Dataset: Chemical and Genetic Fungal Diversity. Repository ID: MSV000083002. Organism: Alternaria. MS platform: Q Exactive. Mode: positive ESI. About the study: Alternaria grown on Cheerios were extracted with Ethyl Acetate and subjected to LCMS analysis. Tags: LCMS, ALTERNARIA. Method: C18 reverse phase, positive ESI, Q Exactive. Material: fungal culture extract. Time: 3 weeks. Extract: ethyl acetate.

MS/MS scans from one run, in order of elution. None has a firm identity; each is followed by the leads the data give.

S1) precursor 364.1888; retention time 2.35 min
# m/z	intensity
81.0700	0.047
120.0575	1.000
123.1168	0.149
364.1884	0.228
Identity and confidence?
Likely formula C17H30ClNO5 ([M+H]+, ion C17H31ClNO5+).
Annotated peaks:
- 81.0700 C6H9+
- 120.0575 C5H11ClN+
- 123.1168 C9H15+
- 364.1884 C17H31ClNO5+ (precursor)
Structure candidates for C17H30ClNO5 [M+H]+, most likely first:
- 18% CC1(C)CC(OC(=O)CCC(=O)OCCO)CC(C)(C)N1CCCl (in silico)
- 82% other

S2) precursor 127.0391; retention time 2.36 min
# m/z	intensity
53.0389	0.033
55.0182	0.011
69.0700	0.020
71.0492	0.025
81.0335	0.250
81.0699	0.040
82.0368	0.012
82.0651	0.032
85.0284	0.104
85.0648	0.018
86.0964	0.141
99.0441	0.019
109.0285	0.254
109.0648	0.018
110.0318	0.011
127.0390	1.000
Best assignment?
Neutral losses: H2O to 109.0285, C2H2O to 85.0284, CH2O2 to 81.0335, C2H2O3 to 53.0389. Small ions: 109.0285 C6H5O2+, 99.0441 C5H7O2+, 85.0284 C4H5O2+, 81.0335 C5H5O+, 71.0492 C4H7O+, 53.0389 C4H5+. No confident formula. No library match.

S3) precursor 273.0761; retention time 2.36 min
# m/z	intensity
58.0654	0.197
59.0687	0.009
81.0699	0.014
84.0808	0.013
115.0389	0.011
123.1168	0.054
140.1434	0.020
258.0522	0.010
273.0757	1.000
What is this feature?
Best ion formula, uncertain: C15H13O5+.

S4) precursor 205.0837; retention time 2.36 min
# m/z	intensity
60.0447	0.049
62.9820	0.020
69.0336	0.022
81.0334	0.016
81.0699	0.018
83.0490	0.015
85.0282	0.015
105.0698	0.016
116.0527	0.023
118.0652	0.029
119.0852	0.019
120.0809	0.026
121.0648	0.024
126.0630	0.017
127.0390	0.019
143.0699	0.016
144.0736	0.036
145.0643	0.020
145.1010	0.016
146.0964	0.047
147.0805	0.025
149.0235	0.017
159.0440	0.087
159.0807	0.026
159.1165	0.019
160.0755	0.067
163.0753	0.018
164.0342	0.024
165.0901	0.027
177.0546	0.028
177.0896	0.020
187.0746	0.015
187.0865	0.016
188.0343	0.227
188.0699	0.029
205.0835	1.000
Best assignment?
Small ions: 143.0699 C7H11O3+, 127.0390 C6H7O3+, 121.0648 C8H9O+, 119.0852 C9H11+, 105.0698 C8H9+, 85.0282 C4H5O2+, 83.0490 C5H7O+, 81.0699 C6H9+, 81.0334 C5H5O+, 69.0336 C4H5O+, 60.0447 C2H6NO+. No confident formula. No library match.

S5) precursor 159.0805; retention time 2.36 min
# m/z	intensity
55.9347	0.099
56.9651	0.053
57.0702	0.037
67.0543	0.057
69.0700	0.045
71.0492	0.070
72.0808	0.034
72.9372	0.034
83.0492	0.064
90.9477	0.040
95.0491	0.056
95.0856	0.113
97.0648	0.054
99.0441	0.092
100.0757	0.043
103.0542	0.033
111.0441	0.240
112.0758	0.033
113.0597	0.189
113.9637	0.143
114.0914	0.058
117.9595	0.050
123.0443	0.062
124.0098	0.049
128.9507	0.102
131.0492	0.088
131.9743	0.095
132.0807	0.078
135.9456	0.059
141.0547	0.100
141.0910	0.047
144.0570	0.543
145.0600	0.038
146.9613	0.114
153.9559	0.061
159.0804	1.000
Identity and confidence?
Likely formula C11H10O ([M+H]+, ion C11H11O+).

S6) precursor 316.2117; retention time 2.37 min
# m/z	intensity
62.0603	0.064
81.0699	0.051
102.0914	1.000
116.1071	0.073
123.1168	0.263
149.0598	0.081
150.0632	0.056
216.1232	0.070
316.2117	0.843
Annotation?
Tentatively COC(=O)CCC(=O)OCCN1C(C)(C)CC(O)CC1(C)C or a related isomer (C16H29NO5, [M+H]+).
Annotated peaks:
- 62.0603 C2H8NO+
- 81.0699 C6H9+
- 102.0914 C5H12NO+
- 116.1071 C6H14NO+
- 123.1168 C9H15+
- 149.0598 C9H9O2+
- 216.1232 C10H18NO4+
- 316.2117 C16H30NO5+ (precursor)
Structure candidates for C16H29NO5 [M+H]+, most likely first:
- 20% COC(=O)CCC(=O)OCCN1C(C)(C)CC(O)CC1(C)C
- 6% C=C(CC(=O)OC)OOCCN1C(C)(C)CC(O)CC1(C)C
- 5% COC(=O)CCC(=O)OCCN1C(C)(C)CCC(O)C1(C)C
- 3% COC(=O)CCC(=O)OC1CC(C)(C)N(CCO)C(C)(C)C1 (in silico)
- 66% other

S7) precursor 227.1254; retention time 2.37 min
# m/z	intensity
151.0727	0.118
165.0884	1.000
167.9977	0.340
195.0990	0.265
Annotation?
Best ion formula, uncertain: C10H20NaO4+. The call may need more than this one scan.
Annotated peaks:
- 151.0727 C7H12NaO2+
- 165.0884 C8H14NaO2+
- 195.0990 C9H16NaO3+

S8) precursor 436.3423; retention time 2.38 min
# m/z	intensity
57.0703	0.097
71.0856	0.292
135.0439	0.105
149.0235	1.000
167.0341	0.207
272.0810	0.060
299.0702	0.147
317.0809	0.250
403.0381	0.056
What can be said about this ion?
The ion is C26H46NO4+. This scan alone may not settle the call.
Annotated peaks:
- 57.0703 C4H9+
- 71.0856 C5H11+
- 135.0439 C8H7O2+
- 149.0235 C8H5O3+
- 167.0341 C8H7O4+
Structure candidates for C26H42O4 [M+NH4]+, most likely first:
- 23% Diisononyl phthalate, CC(C)CCCCCCOC(=O)c1ccccc1C(=O)OCCCCCCC(C)C
- 5% Dinonyl phthalate, CCCCCCCCCOC(=O)c1ccccc1C(=O)OCCCCCCCCC
- 3% Octyl decyl phthalate, CCCCCCCCCCOC(=O)c1ccccc1C(=O)OCCCCCCCC
- 69% other

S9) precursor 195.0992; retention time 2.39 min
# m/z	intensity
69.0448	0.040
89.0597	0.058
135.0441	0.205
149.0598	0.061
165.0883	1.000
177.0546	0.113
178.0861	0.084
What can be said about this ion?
Neutral losses: CH2O to 165.0883. Small ions: 89.0597 C4H9O2+. No confident formula. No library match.

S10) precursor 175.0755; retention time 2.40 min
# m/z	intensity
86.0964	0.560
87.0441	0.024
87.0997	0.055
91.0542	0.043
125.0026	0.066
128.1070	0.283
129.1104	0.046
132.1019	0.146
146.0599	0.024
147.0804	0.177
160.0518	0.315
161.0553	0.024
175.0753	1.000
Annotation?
Neutral losses: CO to 147.0804. Small ions: 128.1070 C7H14NO+, 91.0542 C7H7+, 86.0964 C5H12N+. Possible markers: 86.0964 (leucine or isoleucine immonium). No confident formula. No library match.

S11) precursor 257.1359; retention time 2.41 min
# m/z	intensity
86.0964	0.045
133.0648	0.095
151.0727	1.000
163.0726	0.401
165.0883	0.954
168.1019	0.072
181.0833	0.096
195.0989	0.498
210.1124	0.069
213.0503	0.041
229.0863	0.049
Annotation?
Best ion formula, uncertain: C9H17N6O3+.
Annotated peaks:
- 86.0964 C5H12N+
- 163.0726 C6H7N6+
- 165.0883 C6H9N6+
- 181.0833 C6H9N6O+
- 195.0989 C7H11N6O+
Structure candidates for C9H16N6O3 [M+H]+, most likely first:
- 11% COCNc1nc(NCC=O)nc(NCOC)n1
- 5% N-[4,6-bis(methoxymethylamino)-1,3,5-triazin-2-yl]acetamide, COCNc1nc(NCOC)nc(NC(C)=O)n1
- 84% other

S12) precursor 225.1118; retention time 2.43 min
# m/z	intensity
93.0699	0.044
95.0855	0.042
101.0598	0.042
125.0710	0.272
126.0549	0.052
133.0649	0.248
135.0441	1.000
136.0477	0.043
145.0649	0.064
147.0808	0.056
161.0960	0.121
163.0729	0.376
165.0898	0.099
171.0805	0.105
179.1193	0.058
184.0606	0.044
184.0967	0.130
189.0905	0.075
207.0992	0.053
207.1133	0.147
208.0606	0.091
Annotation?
The ion is C12H17O4+. This scan alone may not settle the call.
Annotated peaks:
- 93.0699 C7H9+
- 95.0855 C7H11+
- 101.0598 C5H9O2+
- 133.0649 C9H9O+
- 135.0441 C8H7O2+
- 145.0649 C10H9O+
- 147.0808 C10H11O+
- 161.0960 C11H13O+
- 171.0805 C12H11O+
- 189.0905 C12H13O2+

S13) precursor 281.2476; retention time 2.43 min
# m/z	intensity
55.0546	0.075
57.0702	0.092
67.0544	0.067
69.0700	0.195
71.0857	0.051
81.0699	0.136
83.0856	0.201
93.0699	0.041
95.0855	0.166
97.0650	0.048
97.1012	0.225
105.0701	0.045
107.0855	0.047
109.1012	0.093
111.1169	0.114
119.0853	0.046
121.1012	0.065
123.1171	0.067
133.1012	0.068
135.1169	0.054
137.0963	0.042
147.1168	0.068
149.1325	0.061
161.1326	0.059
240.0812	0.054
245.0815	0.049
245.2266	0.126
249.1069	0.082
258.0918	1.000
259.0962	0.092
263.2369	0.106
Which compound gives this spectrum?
The ion is C18H33O2+.
Annotated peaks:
- 55.0546 C4H7+
- 57.0702 C4H9+
- 67.0544 C5H7+
- 69.0700 C5H9+
- 71.0857 C5H11+
- 81.0699 C6H9+
- 83.0856 C6H11+
- 93.0699 C7H9+
- 95.0855 C7H11+
- 97.0650 C6H9O+
- 97.1012 C7H13+
- 105.0701 C8H9+
- 107.0855 C8H11+
- 109.1012 C8H13+
- 111.1169 C8H15+
- 119.0853 C9H11+
- 121.1012 C9H13+
- 123.1171 C9H15+
- 133.1012 C10H13+
- 135.1169 C10H15+
- 137.0963 C9H13O+
- 147.1168 C11H15+
- 149.1325 C11H17+
- 245.2266 C18H29+
- 263.2369 C18H31O+

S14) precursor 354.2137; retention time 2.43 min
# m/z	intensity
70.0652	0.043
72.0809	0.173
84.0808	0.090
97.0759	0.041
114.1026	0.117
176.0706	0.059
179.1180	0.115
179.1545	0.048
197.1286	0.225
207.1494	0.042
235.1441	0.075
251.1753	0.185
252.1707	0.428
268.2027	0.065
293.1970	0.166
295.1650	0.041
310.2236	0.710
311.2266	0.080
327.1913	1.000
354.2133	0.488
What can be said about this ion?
Best ion formula, uncertain: C16H28N5O4+.
Annotated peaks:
- 70.0652 C4H8N+
- 72.0809 C4H10N+
- 84.0808 C5H10N+
- 97.0759 C5H9N2+
- 114.1026 C5H12N3+
- 176.0706 C10H10NO2+
- 179.1180 C10H15N2O+
- 179.1545 C11H19N2+
- 197.1286 C10H17N2O2+
- 207.1494 C12H19N2O+
- 235.1441 C13H19N2O2+
- 251.1753 C14H23N2O2+
- 252.1707 C13H22N3O2+
- 268.2027 C14H26N3O2+
- 293.1970 C15H25N4O2+
- 295.1650 C15H23N2O4+
- 310.2236 C15H28N5O2+
- 327.1913 C14H25N5O4+•
- 354.2133 C16H28N5O4+ (precursor)

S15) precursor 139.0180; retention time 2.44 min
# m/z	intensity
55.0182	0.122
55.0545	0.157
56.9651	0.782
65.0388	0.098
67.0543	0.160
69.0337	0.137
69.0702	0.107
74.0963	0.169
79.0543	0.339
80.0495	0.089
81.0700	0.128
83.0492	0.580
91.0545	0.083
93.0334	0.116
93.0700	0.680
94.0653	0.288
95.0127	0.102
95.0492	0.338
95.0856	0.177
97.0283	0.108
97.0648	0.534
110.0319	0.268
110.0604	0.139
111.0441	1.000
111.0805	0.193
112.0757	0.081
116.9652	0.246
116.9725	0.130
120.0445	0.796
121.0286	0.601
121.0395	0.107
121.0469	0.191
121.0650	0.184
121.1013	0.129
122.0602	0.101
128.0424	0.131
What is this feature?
Small ions: 65.0388 C5H5+. No confident formula. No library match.

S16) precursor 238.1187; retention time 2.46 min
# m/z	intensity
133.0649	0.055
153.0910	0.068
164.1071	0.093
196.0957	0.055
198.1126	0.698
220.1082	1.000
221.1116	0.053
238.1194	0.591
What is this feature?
Best ion formula, uncertain: C11H16N3O3+. This scan alone may not settle the call.
Annotated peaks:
- 133.0649 C9H9O+
- 153.0910 C9H13O2+
- 164.1071 C10H14NO+
- 198.1126 C10H16NO3+
- 220.1082 C11H14N3O2+
- 238.1194 C11H16N3O3+ (precursor)
